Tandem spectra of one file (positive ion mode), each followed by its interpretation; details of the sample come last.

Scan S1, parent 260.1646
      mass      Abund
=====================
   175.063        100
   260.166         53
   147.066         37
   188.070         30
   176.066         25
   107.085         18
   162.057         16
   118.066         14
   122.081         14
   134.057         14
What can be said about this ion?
Peaks explained: 188.070 C11H10NO2+, 118.066 C8H8N+, 107.085 C8H11+. Ion C16H22NO2+, likely [M+H]+ of C16H21NO2; structure open. Retention time: 9.8 min.

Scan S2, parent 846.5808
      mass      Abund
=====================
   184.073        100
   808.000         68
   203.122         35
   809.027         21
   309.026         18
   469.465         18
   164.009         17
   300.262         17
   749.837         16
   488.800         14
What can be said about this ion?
Ion formula probably C47H86KNO7P+. This ion alone may not settle the call. Retention time: 7.9 min.

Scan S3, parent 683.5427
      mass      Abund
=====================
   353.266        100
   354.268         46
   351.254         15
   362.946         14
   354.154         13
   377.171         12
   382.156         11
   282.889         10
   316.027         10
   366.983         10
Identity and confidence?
The ion is C38H76NaO8+. A better scan would help confirm this. Retention time: 8.4 min.

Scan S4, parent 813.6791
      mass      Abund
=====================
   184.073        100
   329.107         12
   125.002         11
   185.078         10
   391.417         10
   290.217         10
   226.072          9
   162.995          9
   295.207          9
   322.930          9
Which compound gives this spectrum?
Main product ions: 295.207 C21H27O+, 184.073 C5H15NO4P+. Ion formula probably C47H94N2O6P+. Retention time: 8.0 min.

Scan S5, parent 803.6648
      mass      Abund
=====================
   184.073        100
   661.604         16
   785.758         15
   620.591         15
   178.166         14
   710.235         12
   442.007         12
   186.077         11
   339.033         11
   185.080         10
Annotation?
Main product ions: 185.080 C9H13O4+, 184.073 C5H15NO4P+. Ion formula probably C45H92N2O7P+. Retention time: 7.8 min.

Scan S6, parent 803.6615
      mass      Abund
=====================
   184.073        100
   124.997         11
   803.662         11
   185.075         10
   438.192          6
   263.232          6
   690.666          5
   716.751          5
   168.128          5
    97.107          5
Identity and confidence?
Assigned ions: 263.232 C13H31N2O3+, 184.073 C5H15NO4P+, 124.997 C4HN2O3+. Ion formula probably C45H92N2O7P+. Retention time: 9.4 min.

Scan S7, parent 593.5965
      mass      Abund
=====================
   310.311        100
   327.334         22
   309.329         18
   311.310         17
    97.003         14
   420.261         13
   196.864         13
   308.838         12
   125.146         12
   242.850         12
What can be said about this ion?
Main product ions: 310.311 C20H40NO+, 309.329 C20H41N2+. Ion C38H77N2O2+, likely [M+H]+ of C38H76N2O2; structure open. Retention time: 9.7 min.

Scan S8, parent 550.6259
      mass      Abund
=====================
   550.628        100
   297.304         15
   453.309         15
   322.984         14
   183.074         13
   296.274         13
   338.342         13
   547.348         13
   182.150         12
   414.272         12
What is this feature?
Ion formula probably C38H80N+. A better scan would help confirm this. Some main peaks are unassigned, so the spectrum may be mixed. Retention time: 10.1 min.

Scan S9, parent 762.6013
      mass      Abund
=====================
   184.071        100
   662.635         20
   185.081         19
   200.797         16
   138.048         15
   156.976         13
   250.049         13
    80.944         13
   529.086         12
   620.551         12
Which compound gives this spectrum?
The ion is C42H85NO8P+. Retention time: 8.0 min.

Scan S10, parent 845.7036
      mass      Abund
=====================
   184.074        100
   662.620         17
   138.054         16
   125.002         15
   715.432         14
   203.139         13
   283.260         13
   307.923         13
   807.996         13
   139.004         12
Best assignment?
A weak lead: PC O-40:2, C48H94NO7P, [M+NH4]+. A better scan would help confirm this. Retention time: 8.6 min.

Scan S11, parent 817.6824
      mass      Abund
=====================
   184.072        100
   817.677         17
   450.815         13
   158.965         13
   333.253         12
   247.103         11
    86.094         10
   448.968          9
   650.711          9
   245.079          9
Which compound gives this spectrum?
A weak lead: PC O-38:2, C46H90NO7P, [M+NH4]+. Retention time: 7.3 min.

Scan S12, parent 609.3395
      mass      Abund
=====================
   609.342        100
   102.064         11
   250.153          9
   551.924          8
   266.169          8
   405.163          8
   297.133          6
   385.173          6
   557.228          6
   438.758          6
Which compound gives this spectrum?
Ion formula probably C34H50NaO8+. This ion alone may not settle the call. Retention time: 7.8 min.

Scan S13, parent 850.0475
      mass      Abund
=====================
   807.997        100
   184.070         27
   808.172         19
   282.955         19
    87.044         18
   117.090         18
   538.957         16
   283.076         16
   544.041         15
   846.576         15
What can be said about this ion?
Mass differences fit C3H6 to 807.997. Fragments with one fitting formula: 87.044 C4H7O2+. Formula: undetermined. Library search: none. Retention time: 9.9 min.

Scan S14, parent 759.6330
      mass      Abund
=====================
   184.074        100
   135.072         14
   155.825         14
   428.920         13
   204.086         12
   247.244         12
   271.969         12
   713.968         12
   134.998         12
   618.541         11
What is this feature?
Peaks explained: 247.244 C18H31+, 184.074 C5H15NO4P+. A weak lead: SM 38:1;O2, C43H87N2O6P, [M+H]+. Retention time: 8.2 min.

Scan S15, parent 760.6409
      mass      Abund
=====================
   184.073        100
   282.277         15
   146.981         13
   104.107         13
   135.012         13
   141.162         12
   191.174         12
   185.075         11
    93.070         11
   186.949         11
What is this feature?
A weak lead: SM 38:1;O2, C43H87N2O6P, [M+H]+. The selected precursor is its M+1 isotope peak. Retention time: 8.3 min.

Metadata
MS platform: maXis
Sample: run type: blank
Dataset: CF Strains ASM Media
MassIVE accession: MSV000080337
